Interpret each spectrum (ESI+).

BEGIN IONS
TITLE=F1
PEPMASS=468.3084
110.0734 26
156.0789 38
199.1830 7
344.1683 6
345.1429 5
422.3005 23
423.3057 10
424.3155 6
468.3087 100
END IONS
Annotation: Composition C24H42N3O6+; not identified further. A better scan would help confirm this. Estimated probability 0.95. Eluted at 4.0 min.
Peak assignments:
- 199.1830 C11H23N2O+
- 468.3087 precursor
Possible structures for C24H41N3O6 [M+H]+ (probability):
- O=C(O)CCCCCCCCCCCCCCCC(O)C(=O)NC(Cc1cnc[nH]1)C(=O)O (in silico): 9%
- CCCCCCCCC1OOC(CCCCCCCC(=O)NC(Cc2cnc[nH]2)C(=O)O)O1 (in silico): 4%
- other: 87%

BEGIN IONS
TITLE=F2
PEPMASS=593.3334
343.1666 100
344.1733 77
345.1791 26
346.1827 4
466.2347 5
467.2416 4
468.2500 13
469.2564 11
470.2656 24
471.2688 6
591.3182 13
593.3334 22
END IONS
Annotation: Likely formula C33H44N4O6 ([M+H]+, ion C33H45N4O6+). Estimated probability 0.88. Eluted at 4.1 min.
Peak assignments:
- 343.1666 C19H23N2O4+
- 344.1733 C14H24N4O6+•
- 466.2347 C26H32N3O5+
- 468.2500 C26H34N3O5+
- 470.2656 C26H36N3O5+
- 593.3334 precursor
Possible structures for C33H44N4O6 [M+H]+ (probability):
- CCC1=C(C)C(=O)NC1CC1=NC(=Cc2[nH]c(CC3NC(=O)C(CC)C3C)c(C)c2CCC(=O)O)C(CCC(=O)O)=C1C (in silico): 12%
- CCC=C(C)C(Cc1[nH]c(C=C2N=C(CC3NC(=O)C(C)=C3CC)C(C)=C2CCC(=O)O)c(CCC(=O)O)c1C)NC=O: 4%
- other: 84%

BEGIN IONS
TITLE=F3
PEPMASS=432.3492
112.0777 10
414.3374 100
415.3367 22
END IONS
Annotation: [M+H]+ of C27H45NO3; a weak lead is CC1CNC2C(C)C3C(CC4C5CCC6CC(O)CCC6(C)C5CCC43C)OC2(O)C1 or something close to it. Estimated probability 0.51. Eluted at 4.5 min.
Peak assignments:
- 414.3374 C27H44NO2+
Possible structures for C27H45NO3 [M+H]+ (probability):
- CC1CNC2C(C)C3C(CC4C5CCC6CC(O)CCC6(C)C5CCC43C)OC2(O)C1: 35%
- CC1CNC2(CC1O)OC1CC3C4CCC5CC(O)CCC5(C)C4CCC3(C)C1C2C: 6%
- Peimine, CC1CCC2N(C1)CC1C3CC4C(CC(O)C5CC(O)CCC54C)C3CCC1C2(C)O: 3%
- other: 56%

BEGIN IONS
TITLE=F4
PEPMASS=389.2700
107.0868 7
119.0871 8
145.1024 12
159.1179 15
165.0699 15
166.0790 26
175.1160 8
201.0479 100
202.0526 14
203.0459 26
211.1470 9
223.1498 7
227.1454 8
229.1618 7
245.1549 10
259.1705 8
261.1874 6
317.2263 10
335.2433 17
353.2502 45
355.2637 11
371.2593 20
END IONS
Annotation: Composition C24H37O4+; not identified further. Eluted at 4.6 min.

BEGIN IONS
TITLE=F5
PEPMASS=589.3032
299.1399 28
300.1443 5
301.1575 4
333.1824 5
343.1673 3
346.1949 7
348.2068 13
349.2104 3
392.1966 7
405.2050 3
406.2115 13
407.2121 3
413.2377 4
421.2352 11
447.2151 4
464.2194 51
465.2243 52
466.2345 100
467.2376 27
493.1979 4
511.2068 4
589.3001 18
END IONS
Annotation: Likely formula C33H40N4O6 ([M+H]+, ion C33H41N4O6+). Estimated probability 0.86. Eluted at 4.6 min.
Peak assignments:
- 299.1399 C17H19N2O3+
- 333.1824 C18H25N2O4+
- 348.2068 C19H28N2O4+•
- 406.2115 C21H30N2O6+•
- 421.2352 C22H33N2O6+
- 464.2194 C26H30N3O5+
- 466.2345 C26H32N3O5+
- 589.3001 precursor
Possible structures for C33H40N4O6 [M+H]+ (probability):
- CC=C1C(=CC2=NC(=Cc3[nH]c(CC4NC(=O)C(CC)=C4C)c(C)c3CCC(=O)O)C(CCC(=O)O)=C2C)NC(=O)C1C (in silico): 13%
- other: 87%

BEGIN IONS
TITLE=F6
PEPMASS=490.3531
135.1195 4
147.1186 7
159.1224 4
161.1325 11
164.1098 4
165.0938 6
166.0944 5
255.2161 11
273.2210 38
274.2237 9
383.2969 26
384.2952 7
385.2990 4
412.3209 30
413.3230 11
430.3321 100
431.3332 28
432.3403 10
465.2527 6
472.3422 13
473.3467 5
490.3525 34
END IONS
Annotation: Likely formula C29H47NO5 ([M+H]+, ion C29H48NO5+). Class: Steroids and steroid derivatives. A better scan would help confirm this. Estimated probability 0.88. Eluted at 4.7 min.
Peak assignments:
- 147.1186 C11H15+
- 383.2969 C26H39O2+
- 430.3321 C27H44NO3+
- 490.3525 precursor
Possible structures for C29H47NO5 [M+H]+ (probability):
- CC(=O)OC1CC(CO)CNC12OC1CC3C4CCC5CC(O)CCC5(C)C4CCC3(C)C1C2C (in silico): 15%
- other: 85%

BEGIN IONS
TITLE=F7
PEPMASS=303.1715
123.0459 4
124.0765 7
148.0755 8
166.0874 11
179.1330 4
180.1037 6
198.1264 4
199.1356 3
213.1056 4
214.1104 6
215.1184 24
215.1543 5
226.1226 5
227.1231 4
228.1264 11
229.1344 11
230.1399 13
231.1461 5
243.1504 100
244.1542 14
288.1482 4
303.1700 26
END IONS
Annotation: [M+H]+ of C17H22N2O3; a weak lead is CCC1=C(C)C(=O)NC1=Cc1[nH]c(C)c(CCC(=O)O)c1C or something close to it. Class: Tetrapyrroles and derivatives. Estimated probability 0.51. Eluted at 4.8 min.
Peak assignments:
- 124.0765 C7H10NO+
- 166.0874 C9H12NO2+
- 180.1037 C10H14NO2+
- 215.1184 C13H15N2O+
- 228.1264 C14H16N2O+•
- 229.1344 C14H17N2O+
- 243.1504 C15H19N2O+
- 303.1700 precursor
Possible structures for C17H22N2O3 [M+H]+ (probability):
- CCC1=C(C)C(=O)NC1=Cc1[nH]c(C)c(CCC(=O)O)c1C: 20%
- CCC1=C(CC)C(=Cc2[nH]cc(CCC(=O)O)c2C)NC1=O: 4%
- CCC1=C(C)C(=O)NC1=Cc1cc(C)c(CCCC(=O)O)[nH]1: 3%
- other: 73%

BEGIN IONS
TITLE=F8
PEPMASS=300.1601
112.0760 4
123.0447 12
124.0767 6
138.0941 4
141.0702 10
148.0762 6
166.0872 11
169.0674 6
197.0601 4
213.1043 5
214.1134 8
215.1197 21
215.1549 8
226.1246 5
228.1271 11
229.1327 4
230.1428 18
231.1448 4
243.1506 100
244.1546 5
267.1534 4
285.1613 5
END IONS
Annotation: Composition C18H22NO3+; not identified further. A better scan would help confirm this. Much of the strong signal is not assigned to this ion. Eluted at 4.8 min.

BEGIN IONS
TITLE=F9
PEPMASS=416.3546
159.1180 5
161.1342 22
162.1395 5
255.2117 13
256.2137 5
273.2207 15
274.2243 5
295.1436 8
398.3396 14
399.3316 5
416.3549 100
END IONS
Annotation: Composition C27H46NO2+; not identified further. A better scan would help confirm this. Eluted at 5.0 min.

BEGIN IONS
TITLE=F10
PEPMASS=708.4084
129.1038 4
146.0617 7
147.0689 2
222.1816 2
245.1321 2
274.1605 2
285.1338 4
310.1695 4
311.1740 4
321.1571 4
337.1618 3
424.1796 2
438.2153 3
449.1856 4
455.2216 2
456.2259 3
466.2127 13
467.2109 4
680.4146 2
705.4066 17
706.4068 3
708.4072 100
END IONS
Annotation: Mass differences fit CO to 680.4146. Fragments with one fitting formula: 129.1038 C6H13N2O+. Eluted at 5.2 min.

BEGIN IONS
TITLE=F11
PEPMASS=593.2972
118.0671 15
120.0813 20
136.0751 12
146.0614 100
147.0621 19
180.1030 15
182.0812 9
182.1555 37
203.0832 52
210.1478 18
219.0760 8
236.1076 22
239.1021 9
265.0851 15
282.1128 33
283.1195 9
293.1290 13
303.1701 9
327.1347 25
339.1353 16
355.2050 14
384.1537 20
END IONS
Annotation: Best ion formula, uncertain: C32H41N4O7+. Estimated probability 0.87. Eluted at 5.6 min.
Peak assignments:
- 120.0813 C8H10N+
- 136.0751 C6H8N4+•
- 146.0614 C9H8NO+
- 180.1030 C10H14NO2+
- 182.1555 C11H20NO+
- 203.0832 C11H11N2O2+
- 210.1478 C10H18N4O+•
- 236.1076 C16H14NO+
- 265.0851 C12H13N2O5+
- 293.1290 C18H17N2O2+
- 327.1347 C18H19N2O4+
- 339.1353 C19H19N2O4+
- 355.2050 C21H27N2O3+
- 384.1537 C29H20O+•

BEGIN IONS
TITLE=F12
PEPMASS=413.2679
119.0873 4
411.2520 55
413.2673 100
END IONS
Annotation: Composition C24H38NaO4+; not identified further. Eluted at 5.7 min.

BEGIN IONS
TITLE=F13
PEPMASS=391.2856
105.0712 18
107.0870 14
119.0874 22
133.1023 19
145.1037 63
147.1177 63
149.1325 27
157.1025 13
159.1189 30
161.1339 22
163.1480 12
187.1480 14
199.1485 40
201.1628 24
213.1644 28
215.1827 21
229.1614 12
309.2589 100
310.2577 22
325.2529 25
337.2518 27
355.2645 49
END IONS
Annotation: Tentatively 12-Ketolithocholic acid, CC(CCC(=O)O)C1CCC2C3CCC4CC(O)CCC4(C)C3CC(=O)C12C (C24H38O4, [M+H]+). Estimated probability 0.55. Eluted at 5.7 min.
Peak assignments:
- 105.0712 C8H9+
- 107.0870 C8H11+
- 133.1023 C10H13+
- 147.1177 C11H15+
- 157.1025 C12H13+
- 159.1189 C12H15+
- 161.1339 C12H17+
- 199.1485 C15H19+
- 213.1644 C16H21+
- 229.1614 C16H21O+
- 309.2589 C23H33+
- 325.2529 C23H33O+
- 355.2645 C24H35O2+
Possible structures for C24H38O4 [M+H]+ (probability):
- 12-Ketolithocholic acid, CC(CCC(=O)O)C1CCC2C3CCC4CC(O)CCC4(C)C3CC(=O)C12C: 55%
- CC(CC(O)C(=O)O)C1CCC2C3CCC4CCCCC4(C)C3CC(=O)C12C: 5%
- 7beta-Hydroxy-12-oxo-5beta-cholan-24-oic Acid, CC(CCC(=O)O)C1CCC2C3C(O)CC4CCCCC4(C)C3CC(=O)C12C: 4%
- other: 36%

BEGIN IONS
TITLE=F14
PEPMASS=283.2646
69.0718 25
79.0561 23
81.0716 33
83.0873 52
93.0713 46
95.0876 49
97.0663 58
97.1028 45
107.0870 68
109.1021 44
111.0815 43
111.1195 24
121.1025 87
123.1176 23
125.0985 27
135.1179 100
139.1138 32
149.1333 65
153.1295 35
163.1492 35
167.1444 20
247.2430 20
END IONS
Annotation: Likely formula C18H34O2 ([M+H]+, ion C18H35O2+). Class: Fatty Acyls. Estimated probability 0.86. Eluted at 7.1 min.
Peak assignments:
- 93.0713 C7H9+
- 97.0663 C6H9O+
- 97.1028 C7H13+
- 107.0870 C8H11+
- 109.1021 C8H13+
- 111.0815 C7H11O+
- 121.1025 C9H13+
- 123.1176 C9H15+
- 135.1179 C10H15+
- 149.1333 C11H17+
- 167.1444 C11H19O+
- 247.2430 C18H31+

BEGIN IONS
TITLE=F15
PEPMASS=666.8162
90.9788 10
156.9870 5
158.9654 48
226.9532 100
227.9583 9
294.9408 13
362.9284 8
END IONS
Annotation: Reads as inorganic or metal-containing ion. Estimated probability 0.80. Eluted at 11.5 min.

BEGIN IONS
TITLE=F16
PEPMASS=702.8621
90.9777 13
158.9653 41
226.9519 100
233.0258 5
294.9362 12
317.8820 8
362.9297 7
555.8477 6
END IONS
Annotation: Probably not a sample metabolite as such: salt cluster ion, C7H14O21P2Na9+. A better scan would help confirm this. Estimated probability 0.80. Eluted at 11.7 min.

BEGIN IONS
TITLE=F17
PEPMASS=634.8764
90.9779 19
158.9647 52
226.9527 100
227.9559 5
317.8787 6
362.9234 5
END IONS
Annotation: Reads as inorganic or metal-containing ion. Estimated probability 0.80. Eluted at 11.8 min.

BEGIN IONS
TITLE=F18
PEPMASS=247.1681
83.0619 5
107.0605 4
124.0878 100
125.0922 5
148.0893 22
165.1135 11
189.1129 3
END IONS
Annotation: Best ion formula, uncertain: C12H19N6+. A better scan would help confirm this. Estimated probability 0.90. Eluted at 12.2 min.
Peak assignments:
- 83.0619 C4H7N2+
- 107.0605 C6H7N2+
- 124.0878 C6H10N3+

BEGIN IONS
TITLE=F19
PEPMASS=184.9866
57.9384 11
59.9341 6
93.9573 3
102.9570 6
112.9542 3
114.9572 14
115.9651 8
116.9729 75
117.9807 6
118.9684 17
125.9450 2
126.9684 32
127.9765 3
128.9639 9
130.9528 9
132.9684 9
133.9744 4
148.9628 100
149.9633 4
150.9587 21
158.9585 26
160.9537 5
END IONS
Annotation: Reads as inorganic or metal-containing ion. Estimated probability 0.80. Eluted at 12.2 min.

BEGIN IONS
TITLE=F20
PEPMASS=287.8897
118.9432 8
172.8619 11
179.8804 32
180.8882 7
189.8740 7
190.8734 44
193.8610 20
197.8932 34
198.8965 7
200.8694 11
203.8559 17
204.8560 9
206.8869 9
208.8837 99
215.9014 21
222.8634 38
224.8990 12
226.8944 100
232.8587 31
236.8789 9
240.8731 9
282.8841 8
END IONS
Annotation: Reads as inorganic or metal-containing ion. Estimated probability 0.80. Eluted at 12.4 min.

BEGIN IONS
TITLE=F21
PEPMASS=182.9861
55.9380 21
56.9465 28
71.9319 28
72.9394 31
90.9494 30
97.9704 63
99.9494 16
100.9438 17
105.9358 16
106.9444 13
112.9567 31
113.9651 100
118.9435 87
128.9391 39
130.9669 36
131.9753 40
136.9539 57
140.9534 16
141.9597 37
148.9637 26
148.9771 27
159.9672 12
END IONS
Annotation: Reads as inorganic or metal-containing ion. Estimated probability 0.80. Eluted at 12.4 min.

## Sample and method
Species: Homo sapiens
Mass spectrometer: impact
Sample: material: feces; treatment: surgery (ileocolonic resection or colectomy); clinical group: Crohn's disease
Study: SEED Grants - IBD Fecal
Accession: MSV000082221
